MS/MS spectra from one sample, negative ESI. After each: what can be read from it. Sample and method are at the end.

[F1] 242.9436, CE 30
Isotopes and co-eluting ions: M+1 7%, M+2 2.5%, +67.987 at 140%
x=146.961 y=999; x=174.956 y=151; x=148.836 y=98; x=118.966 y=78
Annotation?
Likely inorganic or metal-containing ion. Estimated probability 0.80. RT 6.0 min.

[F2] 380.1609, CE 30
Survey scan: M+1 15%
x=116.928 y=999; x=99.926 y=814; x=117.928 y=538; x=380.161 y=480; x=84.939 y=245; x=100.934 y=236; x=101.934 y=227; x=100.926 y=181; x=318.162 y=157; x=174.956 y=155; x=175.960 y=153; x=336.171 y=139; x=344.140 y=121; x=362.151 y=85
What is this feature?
Neutral losses: 2 H2O to 344.140, CO2 to 336.171. Formula: undetermined. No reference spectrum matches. RT 6.1 min.

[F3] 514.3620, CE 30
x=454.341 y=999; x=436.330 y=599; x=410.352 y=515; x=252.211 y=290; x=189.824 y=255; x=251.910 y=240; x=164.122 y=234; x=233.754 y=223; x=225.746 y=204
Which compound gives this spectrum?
Tentative composition C32H49O5-. What was isolated is the M+1 isotope of that ion. The spectrum may be mixed. RT 6.1 min.

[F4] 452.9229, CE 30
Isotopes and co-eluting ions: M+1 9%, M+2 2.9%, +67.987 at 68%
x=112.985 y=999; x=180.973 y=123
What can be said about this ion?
Reads as salt cluster ion (C7H7O14Na6-). Estimated probability 0.96. RT 6.0 min.

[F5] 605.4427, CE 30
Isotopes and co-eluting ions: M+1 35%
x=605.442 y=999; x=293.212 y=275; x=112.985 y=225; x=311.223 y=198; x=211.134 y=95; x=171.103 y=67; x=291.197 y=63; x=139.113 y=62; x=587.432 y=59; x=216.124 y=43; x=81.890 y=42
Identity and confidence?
Tentative composition C36H61O7-. Estimated probability 0.66. RT 6.1 min.
Assigned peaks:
- m/z 605.442 precursor
- m/z 587.432 C36H59O6- (loss of H2O)
- m/z 311.223 C18H31O4-
- m/z 293.212 C18H29O3-
- m/z 291.197 C18H27O3-
- m/z 211.134 C12H19O3-
- m/z 171.103 C9H15O3-
- m/z 139.113 C9H15O-

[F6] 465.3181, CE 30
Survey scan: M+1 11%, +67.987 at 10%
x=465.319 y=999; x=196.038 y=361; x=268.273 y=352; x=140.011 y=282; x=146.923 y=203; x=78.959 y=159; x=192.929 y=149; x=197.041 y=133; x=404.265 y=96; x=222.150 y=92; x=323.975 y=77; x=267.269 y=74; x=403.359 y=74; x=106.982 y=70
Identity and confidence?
Ion formula C23H47NO6P-; adduct and structure open. What was isolated is the M+1 isotope of that ion. RT 6.1 min.

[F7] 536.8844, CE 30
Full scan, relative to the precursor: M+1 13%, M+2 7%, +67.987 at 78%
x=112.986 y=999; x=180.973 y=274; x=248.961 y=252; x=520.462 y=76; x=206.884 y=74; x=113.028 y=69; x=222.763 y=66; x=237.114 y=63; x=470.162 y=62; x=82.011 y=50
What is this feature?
Likely inorganic or metal-containing ion. Estimated probability 0.80. RT 6.1 min.

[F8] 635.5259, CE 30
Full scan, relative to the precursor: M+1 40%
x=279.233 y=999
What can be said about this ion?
Tentative composition C39H71O6-. Estimated probability 0.84. RT 6.1 min.
Assigned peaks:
- m/z 279.233 C18H31O2-

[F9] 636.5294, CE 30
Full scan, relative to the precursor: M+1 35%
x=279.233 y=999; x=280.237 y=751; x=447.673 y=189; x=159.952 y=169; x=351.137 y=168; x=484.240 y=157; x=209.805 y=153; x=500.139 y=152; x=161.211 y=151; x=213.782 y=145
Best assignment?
Ion formula C39H71O6-; adduct and structure open. What was isolated is the M+1 isotope of that ion. RT 6.1 min.

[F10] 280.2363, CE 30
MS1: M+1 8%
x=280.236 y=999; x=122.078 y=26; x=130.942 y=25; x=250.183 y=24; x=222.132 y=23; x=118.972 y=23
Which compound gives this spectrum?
Tentative composition C18H31O2-. What was isolated is the M+1 isotope of that ion. RT 6.1 min.

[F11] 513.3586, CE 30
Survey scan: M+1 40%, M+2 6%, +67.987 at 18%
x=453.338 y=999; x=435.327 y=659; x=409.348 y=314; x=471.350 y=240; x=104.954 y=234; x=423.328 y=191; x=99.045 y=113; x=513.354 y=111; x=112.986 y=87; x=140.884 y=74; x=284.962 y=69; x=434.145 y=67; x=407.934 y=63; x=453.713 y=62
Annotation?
Tentative composition C32H49O5-. Estimated probability 0.83. RT 6.1 min.
Assigned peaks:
- m/z 513.354 precursor
- m/z 471.350 C30H47O4- (loss of C2H2O)
- m/z 453.338 C30H45O3- (loss of C2H4O2)
- m/z 435.327 C30H43O2- (loss of C2H6O3)
- m/z 423.328 C29H43O2- (loss of C3H6O3)
- m/z 409.348 C29H45O-
- m/z 99.045 C5H7O2-

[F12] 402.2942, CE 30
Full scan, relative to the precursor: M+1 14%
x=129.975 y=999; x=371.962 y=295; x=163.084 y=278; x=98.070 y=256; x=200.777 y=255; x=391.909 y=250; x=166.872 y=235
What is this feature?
Tentative composition C22H41O6-. What was isolated is the M+1 isotope of that ion. RT 6.1 min.

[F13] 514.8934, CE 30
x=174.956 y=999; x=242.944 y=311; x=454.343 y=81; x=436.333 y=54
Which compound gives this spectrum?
Likely inorganic or metal-containing ion. Estimated probability 0.80. The spectrum may be mixed. RT 6.0 min.

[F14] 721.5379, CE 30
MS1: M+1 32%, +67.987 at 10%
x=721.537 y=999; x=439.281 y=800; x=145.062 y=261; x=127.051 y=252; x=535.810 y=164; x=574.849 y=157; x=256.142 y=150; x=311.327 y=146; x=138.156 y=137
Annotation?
Tentative formulas, best first: C41H73N2O8- (score 0.14, explains 60%). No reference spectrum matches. RT 6.1 min.

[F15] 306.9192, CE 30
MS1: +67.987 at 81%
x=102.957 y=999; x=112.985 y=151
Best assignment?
Likely inorganic or metal-containing ion. Estimated probability 0.65. RT 6.0 min.

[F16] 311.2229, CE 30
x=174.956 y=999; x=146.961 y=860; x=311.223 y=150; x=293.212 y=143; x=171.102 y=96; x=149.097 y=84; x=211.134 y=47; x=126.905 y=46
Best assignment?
Tentative composition C18H31O4-. Some main peaks are unassigned, so the spectrum may be mixed. The spectrum may be mixed. RT 6.1 min.

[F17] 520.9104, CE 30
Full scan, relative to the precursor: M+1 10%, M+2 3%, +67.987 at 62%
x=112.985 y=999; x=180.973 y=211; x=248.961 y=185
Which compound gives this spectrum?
Likely inorganic or metal-containing ion. Estimated probability 0.80. RT 6.0 min.

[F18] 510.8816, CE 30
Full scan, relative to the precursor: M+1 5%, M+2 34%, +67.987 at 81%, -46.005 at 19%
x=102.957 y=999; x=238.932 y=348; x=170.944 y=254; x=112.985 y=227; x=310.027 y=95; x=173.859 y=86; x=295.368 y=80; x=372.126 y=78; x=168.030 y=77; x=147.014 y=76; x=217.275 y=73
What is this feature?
Likely inorganic or metal-containing ion. Estimated probability 0.80. RT 6.0 min.

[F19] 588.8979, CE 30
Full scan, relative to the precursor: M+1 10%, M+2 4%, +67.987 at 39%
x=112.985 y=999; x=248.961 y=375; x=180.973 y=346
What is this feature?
Likely inorganic or metal-containing ion. Estimated probability 0.80. RT 6.1 min.

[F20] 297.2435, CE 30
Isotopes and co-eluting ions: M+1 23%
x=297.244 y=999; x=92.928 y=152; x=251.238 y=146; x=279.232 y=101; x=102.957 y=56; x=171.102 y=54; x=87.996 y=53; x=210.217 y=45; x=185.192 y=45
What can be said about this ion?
Tentative composition C18H33O3-. Estimated probability 0.56. RT 6.0 min.
Assigned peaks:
- m/z 297.244 precursor
- m/z 279.232 C18H31O2- (loss of H2O)
- m/z 251.238 C17H31O- (loss of CH2O2)
- m/z 185.192 C12H25O-
- m/z 171.102 C9H15O3-

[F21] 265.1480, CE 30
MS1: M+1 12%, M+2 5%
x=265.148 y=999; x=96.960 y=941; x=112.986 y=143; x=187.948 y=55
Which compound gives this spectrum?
Likely formula C12H26O4S ([M-H]-, ion C12H25O4S-). Estimated probability 0.78. RT 6.0 min.
Ranked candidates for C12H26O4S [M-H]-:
- 0.30 Dodecyl sulfate, CCCCCCCCCCCCOS(=O)(=O)O
- 0.05 dodecan-5-yl hydrogen sulfate, CCCCCCCC(CCCC)OS(=O)(=O)O
- 0.04 dodecan-4-yl hydrogen sulfate, CCCCCCCCC(CCC)OS(=O)(=O)O
- 0.61 something else
Assigned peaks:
- m/z 265.148 precursor
- m/z 96.960 HO4S-

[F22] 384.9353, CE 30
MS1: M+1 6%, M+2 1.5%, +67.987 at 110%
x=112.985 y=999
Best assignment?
Reads as salt cluster ion (C6O6F9Na2-). Estimated probability 0.94. RT 6.1 min.

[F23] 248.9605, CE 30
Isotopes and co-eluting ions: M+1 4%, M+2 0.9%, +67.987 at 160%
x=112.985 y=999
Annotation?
Likely inorganic or metal-containing ion. Estimated probability 0.65. RT 6.0 min.

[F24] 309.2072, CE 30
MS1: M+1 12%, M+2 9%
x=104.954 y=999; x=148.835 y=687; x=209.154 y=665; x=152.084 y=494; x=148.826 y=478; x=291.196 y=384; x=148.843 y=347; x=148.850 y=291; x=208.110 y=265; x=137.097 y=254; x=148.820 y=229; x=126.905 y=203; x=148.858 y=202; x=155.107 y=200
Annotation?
Ion formula C18H29O4-; adduct and structure open. Some main peaks are unassigned, so the spectrum may be mixed. RT 6.0 min.

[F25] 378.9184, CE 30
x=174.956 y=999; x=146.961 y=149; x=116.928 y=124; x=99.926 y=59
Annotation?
Likely inorganic or metal-containing ion. This scan alone may not settle the call. Estimated probability 0.78. The spectrum may be mixed. RT 6.1 min.

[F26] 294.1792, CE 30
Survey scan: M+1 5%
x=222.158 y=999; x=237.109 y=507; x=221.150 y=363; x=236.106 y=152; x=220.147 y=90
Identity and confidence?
Ion formula C17H25O4-; adduct and structure open. What was isolated is the M+1 isotope of that ion. RT 6.1 min.

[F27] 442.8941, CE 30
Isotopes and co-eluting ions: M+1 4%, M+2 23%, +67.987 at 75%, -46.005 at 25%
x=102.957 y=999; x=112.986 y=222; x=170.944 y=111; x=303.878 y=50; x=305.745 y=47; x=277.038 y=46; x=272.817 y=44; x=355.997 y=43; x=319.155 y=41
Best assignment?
Likely inorganic or metal-containing ion. Estimated probability 0.80. RT 6.0 min.

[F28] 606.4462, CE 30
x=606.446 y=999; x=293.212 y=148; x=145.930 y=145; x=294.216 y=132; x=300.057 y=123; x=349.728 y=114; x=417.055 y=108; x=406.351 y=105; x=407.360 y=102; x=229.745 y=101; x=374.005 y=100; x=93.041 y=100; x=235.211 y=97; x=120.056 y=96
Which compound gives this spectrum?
Tentative composition C36H61O7-. What was isolated is the M+1 isotope of that ion. RT 6.0 min.

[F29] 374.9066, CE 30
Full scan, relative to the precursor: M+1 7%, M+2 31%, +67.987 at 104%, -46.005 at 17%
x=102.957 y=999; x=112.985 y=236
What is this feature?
Reads as salt cluster ion (C5H5O10ClNa5-). Estimated probability 0.88. RT 6.1 min.

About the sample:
Source: Helicoverpa armigera
MS platform: Thermo Fusion Tribrid Orbitrap
Preparation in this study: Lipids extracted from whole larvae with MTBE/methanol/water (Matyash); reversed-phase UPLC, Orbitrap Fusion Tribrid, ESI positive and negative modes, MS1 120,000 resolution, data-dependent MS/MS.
Method: negative mode
Material: whole larvae
Medium: artificial diet
Time: late response (48 h)
Treatment: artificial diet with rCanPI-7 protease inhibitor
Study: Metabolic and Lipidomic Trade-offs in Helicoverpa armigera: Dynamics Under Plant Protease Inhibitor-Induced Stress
